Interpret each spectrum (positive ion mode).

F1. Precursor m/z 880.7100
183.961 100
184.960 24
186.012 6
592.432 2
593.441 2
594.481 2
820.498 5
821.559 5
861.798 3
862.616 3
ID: Best ion formula, uncertain: C52H99NO7P+. A better scan would help confirm this. Much of the strong signal is not assigned to this ion. Retention time: 1443 s.

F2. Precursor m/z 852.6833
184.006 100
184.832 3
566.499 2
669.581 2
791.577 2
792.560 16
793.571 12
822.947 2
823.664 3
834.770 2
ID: Best ion formula, uncertain: C50H95NO7P+. A better scan would help confirm this. Retention time: 1452 s.

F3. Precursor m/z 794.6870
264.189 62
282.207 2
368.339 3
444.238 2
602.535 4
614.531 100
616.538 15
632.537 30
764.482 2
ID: Composition C48H92NO7+; not identified further. A better scan would help confirm this. Retention time: 1460 s.

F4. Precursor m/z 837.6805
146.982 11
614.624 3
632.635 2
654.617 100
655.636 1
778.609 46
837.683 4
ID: Likely the lipid SM 42:1;O2 (C47H95N2O6P, [M+Na]+). Estimated probability 0.83. Retention time: 1466 s.
Peaks:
146.982 = C2H5NaO4P+
778.609 = C44H86NNaO6P+ (loss of C3H9N)
837.683 = C47H95N2NaO6P+ precursor

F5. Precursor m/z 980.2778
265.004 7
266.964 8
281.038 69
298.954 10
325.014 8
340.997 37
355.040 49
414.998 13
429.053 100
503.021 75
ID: Reads as siloxane background ion. A better scan would help confirm this. Estimated probability 0.93. Retention time: 1468 s.

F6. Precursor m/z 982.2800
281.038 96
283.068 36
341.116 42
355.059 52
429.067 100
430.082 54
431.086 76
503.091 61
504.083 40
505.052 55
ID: Best ion formula, uncertain: C43H52NO25+. A better scan would help confirm this. Estimated probability 0.72. Retention time: 1468 s.
Peaks:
283.068 = C12H13NO7+•
341.116 = C23H17O3+
429.067 = C17H17O13+
430.082 = C13H20NO15+

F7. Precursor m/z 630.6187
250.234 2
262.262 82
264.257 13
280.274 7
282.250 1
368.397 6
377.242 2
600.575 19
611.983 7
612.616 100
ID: Best ion formula, uncertain: C42H80NO2+. A better scan would help confirm this. Retention time: 1471 s.

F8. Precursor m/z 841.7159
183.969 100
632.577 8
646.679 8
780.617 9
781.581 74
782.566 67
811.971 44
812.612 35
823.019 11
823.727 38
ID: Best ion formula, uncertain: C49H98N2O6P+. A better scan would help confirm this. Much of the strong signal is not assigned to this ion. Retention time: 1477 s.

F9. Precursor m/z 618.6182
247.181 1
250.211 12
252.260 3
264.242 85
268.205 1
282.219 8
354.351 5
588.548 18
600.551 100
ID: Composition C41H80NO2+; not identified further. A better scan would help confirm this. Much of the strong signal is not assigned to this ion. Retention time: 1486 s.

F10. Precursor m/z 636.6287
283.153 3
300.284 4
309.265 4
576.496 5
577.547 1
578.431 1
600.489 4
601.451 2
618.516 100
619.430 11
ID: Best ion formula, uncertain: C41H82NO3+. Much of the strong signal is not assigned to this ion. Retention time: 1487 s.

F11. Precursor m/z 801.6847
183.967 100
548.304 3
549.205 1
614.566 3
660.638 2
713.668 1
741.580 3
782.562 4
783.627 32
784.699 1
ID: Best ion formula, uncertain: C46H94N2O6P+. A better scan would help confirm this. Retention time: 1488 s.

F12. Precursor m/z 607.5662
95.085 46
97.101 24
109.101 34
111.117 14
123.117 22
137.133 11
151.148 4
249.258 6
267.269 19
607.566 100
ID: Composition C39H75O4+; not identified further. Estimated probability 1.00. Retention time: 1491 s.
Peaks:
95.085 = C7H11+
97.101 = C7H13+
109.101 = C8H13+
111.117 = C8H15+
123.117 = C9H15+
137.133 = C10H17+
151.148 = C11H19+
249.258 = C18H33+
267.269 = C18H35O+
607.566 = C39H75O4+ precursor

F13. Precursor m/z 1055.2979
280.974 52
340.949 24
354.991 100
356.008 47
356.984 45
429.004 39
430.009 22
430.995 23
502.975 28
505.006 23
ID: Reads as siloxane background ion. A better scan would help confirm this. Estimated probability 0.93. Retention time: 1493 s.

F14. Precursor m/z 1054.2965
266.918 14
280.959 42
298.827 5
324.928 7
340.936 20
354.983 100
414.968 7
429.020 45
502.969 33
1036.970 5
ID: Reads as siloxane background ion. A better scan would help confirm this. Estimated probability 0.93. Retention time: 1494 s.

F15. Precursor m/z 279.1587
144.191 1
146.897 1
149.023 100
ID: C16H23O4+; most likely C16H22O4 as [M+H]+. No structure assigned. Estimated probability 0.79. Retention time: 1496 s.
Peaks:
149.023 = C8H5O3+
Ranked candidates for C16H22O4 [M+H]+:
0.27 Dibutyl phthalate, CCCCOC(=O)c1ccccc1C(=O)OCCCC
0.06 Diisobutyl phthalate, CC(C)COC(=O)c1ccccc1C(=O)OCC(C)C
0.06 Octyl hydrogen phthalate, CCCCCCCCOC(=O)c1ccccc1C(=O)O
0.61 other

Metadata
Source: Homo sapiens
Acquired on: LTQ Velos ETD
Preparation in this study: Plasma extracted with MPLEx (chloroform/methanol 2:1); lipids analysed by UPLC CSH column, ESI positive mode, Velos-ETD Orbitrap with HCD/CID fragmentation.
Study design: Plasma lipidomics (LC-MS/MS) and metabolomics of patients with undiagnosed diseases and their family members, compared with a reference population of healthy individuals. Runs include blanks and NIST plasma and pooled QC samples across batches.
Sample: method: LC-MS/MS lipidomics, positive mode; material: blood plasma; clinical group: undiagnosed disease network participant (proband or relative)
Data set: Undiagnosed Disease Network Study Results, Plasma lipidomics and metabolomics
